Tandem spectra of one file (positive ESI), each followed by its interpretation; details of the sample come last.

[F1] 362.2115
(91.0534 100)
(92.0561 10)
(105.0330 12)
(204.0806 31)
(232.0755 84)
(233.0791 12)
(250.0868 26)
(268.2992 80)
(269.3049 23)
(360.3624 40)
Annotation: Tentative composition C24H28NO2+. This ion alone may not settle the call. RT 7.2 min.
Peak assignments: 250.0868 C16H12NO2+; 232.0755 C16H10NO+; 204.0806 C15H10N+; 105.0330 C7H5O+; 91.0534 C7H7+

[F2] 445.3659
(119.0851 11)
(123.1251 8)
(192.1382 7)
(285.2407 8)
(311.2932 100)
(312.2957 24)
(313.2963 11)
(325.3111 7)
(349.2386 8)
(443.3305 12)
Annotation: Tentative composition C29H49O3+. This scan alone may not settle the call. RT 7.2 min.
Peak assignments: 325.3111 C21H41O2+; 311.2932 C20H39O2+; 285.2407 C17H33O3+; 119.0851 C9H11+

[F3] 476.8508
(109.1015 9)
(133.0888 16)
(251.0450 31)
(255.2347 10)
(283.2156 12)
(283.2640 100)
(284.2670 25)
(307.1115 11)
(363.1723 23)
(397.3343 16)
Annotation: By mass alone: 109.1015 C8H13+. RT 7.3 min.

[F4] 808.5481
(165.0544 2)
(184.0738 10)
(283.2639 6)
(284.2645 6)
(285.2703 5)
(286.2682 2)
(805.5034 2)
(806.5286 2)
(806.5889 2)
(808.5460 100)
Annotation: Tentative composition C45H79NO9P+. RT 7.4 min.
Peak assignments: 808.5460 C45H79NO9P+ (precursor); 283.2639 C18H35O2+; 184.0738 C5H15NO4P+; 165.0544 C9H9O3+

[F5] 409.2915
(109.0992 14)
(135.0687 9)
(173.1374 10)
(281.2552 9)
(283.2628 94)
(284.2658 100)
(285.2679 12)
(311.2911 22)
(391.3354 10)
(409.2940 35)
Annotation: Unknown. RT 7.6 min.

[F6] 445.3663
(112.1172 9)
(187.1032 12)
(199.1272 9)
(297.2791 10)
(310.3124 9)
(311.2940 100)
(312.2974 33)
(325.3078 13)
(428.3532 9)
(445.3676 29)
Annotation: Tentative composition C29H49O3+. RT 7.6 min.
Peak assignments: 445.3676 C29H49O3+ (precursor); 311.2940 C20H39O2+; 297.2791 C19H37O2+

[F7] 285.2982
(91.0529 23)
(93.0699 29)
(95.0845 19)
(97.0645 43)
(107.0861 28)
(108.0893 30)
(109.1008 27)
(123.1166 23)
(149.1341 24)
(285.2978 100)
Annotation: Unknown. RT 7.7 min.

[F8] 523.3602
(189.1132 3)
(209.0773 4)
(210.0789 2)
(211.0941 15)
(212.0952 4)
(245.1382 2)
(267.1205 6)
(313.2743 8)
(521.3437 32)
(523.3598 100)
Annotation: The ion is C28H52NaO7+. RT 7.7 min.

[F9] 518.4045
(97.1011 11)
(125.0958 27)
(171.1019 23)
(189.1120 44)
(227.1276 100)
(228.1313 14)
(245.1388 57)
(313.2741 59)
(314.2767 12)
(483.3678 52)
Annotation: Tentative composition C28H56NO7+. RT 7.7 min.
Peak assignments: 483.3678 C28H51O6+ loss of H2O + NH3; 313.2741 C19H37O3+; 245.1388 C12H21O5+; 227.1276 C12H19O4+; 189.1120 C9H17O4+; 171.1019 C9H15O3+; 125.0958 C8H13O+; 97.1011 C7H13+

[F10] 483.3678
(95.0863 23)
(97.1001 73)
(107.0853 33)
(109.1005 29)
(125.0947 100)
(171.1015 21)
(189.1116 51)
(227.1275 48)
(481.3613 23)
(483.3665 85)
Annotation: Tentative composition C28H51O6+. Possibly formed in the source. RT 7.7 min.

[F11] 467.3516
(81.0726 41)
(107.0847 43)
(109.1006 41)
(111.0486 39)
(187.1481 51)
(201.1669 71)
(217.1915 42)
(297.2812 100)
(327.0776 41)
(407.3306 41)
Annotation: The ion is C31H47O3+. RT 7.8 min.

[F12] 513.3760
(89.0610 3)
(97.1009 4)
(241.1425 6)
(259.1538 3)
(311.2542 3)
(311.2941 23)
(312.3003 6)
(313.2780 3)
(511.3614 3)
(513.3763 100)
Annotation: By mass alone: 97.1009 C7H13+. RT 7.8 min.

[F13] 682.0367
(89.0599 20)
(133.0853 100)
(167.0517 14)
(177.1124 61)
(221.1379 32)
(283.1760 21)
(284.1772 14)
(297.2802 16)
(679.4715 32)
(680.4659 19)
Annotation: By mass alone: 89.0599 C4H9O2+. RT 7.9 min.

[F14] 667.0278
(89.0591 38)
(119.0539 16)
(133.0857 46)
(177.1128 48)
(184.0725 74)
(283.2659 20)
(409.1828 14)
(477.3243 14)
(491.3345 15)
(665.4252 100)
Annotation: By mass alone: 89.0591 C4H9O2+. RT 7.9 min.

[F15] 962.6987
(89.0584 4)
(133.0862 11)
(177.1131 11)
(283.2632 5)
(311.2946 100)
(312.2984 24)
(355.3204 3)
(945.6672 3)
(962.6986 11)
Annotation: C48H100NO17+; most likely C48H96O17 as [M+NH4]+. No structure assigned. RT 7.9 min.
Chance of each structure for C48H96O17 [M+NH4]+: CCCCCCCCCCCCCCCCCC(=O)OCCOCCOCCOCCOCCOCCOCCOCCOCCOCCOCCOCCOCCOCCOCCO (in silico): 16%; none of these: 84%
Peak assignments: 962.6986 C48H100NO17+ (precursor); 311.2946 C20H39O2+; 283.2632 C18H35O2+

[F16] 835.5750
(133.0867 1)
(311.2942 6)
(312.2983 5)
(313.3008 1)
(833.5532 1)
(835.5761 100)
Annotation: The ion is C42H84NaO14+. This ion alone may not settle the call. RT 7.9 min.

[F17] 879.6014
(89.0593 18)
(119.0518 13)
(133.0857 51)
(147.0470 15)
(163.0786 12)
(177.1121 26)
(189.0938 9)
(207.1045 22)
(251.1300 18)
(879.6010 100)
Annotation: By mass alone: 89.0593 C4H9O2+. RT 7.9 min.

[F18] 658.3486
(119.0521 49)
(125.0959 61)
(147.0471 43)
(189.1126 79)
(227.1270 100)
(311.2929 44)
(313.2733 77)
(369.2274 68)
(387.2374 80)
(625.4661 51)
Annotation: No confident match or formula. RT 8.2 min.

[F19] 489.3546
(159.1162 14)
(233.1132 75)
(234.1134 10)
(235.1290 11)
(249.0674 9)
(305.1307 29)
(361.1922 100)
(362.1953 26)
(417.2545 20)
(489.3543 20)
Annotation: Tentative composition C28H50NaO5+. Much of the strong signal is not assigned to this ion. RT 8.3 min.

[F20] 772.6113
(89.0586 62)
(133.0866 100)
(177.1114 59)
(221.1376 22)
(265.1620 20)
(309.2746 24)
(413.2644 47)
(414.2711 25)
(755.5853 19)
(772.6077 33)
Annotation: Tentative composition C40H86NO12+. RT 8.3 min.
Peak assignments: 772.6077 C40H86NO12+ (precursor); 755.5853 C40H83O12+ loss of NH3; 414.2711 C18H40NO9+; 221.1376 C10H21O5+

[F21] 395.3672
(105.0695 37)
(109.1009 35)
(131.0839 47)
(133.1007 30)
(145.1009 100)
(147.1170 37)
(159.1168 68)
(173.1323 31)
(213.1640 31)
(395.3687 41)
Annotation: Tentative composition C29H47+. RT 8.3 min.
Chance of each structure: Ikshusterol, CCC(CCC(C)C1CCC2C3C(O)C=C4CC(O)CCC4(C)C3CCC12C)C(C)C as [M+H-2H2O]+: 19%; Stigmast-4-ene-3,6-diol, CCC(CCC(C)C1CCC2C3CC(O)C4=CC(O)CCC4(C)C3CCC12C)C(C)C as [M+H-2H2O]+: 4%; CCC(CCC(C)C1CCC2C3C=CC4=CC=CCC4(C)C3CCC12C)C(C)C as [M+H]+: 4%; none of these: 73%
Peak assignments: 395.3687 C29H47+ (precursor); 213.1640 C16H21+; 173.1323 C13H17+; 159.1168 C12H15+; 147.1170 C11H15+; 145.1009 C11H13+; 109.1009 C8H13+; 105.0695 C8H9+

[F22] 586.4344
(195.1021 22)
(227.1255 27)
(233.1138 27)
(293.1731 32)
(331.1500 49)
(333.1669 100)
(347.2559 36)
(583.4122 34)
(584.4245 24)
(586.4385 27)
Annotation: No confident match or formula. RT 8.4 min.

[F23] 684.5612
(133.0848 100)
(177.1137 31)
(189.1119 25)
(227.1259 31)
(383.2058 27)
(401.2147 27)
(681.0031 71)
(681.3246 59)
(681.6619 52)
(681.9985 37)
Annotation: Tentative composition C36H78NO10+. RT 8.4 min.

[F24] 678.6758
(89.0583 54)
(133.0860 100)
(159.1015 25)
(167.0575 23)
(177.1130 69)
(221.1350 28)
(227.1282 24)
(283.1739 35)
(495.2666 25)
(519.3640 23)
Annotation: Tentative composition C44H88NO3+. Much of the strong signal is not assigned to this ion. RT 8.4 min.

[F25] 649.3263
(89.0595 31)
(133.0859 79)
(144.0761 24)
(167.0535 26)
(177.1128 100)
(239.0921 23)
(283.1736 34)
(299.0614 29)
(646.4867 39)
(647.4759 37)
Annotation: By mass alone: 144.0761 C5H10N3O2+, 89.0595 C4H9O2+. RT 8.4 min.

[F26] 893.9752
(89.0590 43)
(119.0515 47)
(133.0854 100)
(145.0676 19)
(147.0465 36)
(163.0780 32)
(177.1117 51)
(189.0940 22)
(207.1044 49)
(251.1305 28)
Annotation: By mass alone: 89.0590 C4H9O2+. RT 8.5 min.

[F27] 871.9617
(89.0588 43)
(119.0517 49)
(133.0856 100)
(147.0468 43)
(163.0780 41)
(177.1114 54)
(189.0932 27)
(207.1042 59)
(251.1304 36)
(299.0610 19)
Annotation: By mass alone: 89.0588 C4H9O2+. RT 8.5 min.

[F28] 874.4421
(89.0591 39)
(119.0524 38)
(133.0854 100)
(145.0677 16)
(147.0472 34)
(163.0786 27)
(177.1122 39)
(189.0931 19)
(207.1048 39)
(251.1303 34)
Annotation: By mass alone: 89.0591 C4H9O2+. RT 8.5 min.

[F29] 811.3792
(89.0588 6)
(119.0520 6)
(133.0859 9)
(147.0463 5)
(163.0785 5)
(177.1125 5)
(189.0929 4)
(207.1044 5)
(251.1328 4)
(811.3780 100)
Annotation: By mass alone: 89.0588 C4H9O2+. RT 8.6 min.

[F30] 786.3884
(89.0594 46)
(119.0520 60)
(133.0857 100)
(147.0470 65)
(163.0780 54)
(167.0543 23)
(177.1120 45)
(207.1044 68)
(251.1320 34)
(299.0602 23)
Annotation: By mass alone: 89.0594 C4H9O2+. RT 8.6 min.

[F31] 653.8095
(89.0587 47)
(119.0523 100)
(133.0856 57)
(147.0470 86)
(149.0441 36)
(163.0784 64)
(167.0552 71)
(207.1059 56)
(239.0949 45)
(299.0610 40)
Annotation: By mass alone: 89.0587 C4H9O2+. RT 8.7 min.

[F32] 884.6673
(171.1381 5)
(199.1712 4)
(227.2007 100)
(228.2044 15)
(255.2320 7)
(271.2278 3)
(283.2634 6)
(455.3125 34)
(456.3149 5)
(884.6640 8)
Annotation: C46H94NO14+; most likely C46H90O14 as [M+NH4]+. No structure assigned. RT 8.7 min.
Chance of each structure for C46H90O14 [M+NH4]+: CCCCCCCCCCCC(=O)OCCOCCOCCOCCOCCOCCOCCOCCOCCOCCOCCOC(=O)CCCCCCCCCCC: 30%; CCCCCCCCCCCCCC(=O)OCCOCCOCCOCCOCCOCCOCCOCCOCCOCCOCCOC(=O)CCCCCCCCC (in silico): 8%; none of these: 62%
Peak assignments: 884.6640 C46H94NO14+ (precursor); 283.2634 C18H35O2+; 255.2320 C16H31O2+; 227.2007 C14H27O2+; 171.1381 C10H19O2+

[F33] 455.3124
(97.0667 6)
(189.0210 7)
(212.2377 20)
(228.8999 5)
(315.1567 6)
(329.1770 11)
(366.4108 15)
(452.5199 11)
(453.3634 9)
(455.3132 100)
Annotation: Tentative composition C27H44NaO4+. RT 8.7 min.

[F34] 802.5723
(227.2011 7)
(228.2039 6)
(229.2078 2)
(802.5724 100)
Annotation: Tentative composition C42H82NaO12+. What was isolated is the M+1 isotope of that ion. RT 8.8 min.

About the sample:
Organism: Homo sapiens
Acquired on: maXis
Preparation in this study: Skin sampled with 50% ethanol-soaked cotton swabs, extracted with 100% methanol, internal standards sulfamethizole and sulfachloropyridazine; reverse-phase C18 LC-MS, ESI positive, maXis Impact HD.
Extract: methanol 100%
Material: hand skin swab
Side: Right
Method: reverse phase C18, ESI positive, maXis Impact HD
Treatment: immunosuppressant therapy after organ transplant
Clinical group: transplant recipients, chronic illness
Time: lab visit
Data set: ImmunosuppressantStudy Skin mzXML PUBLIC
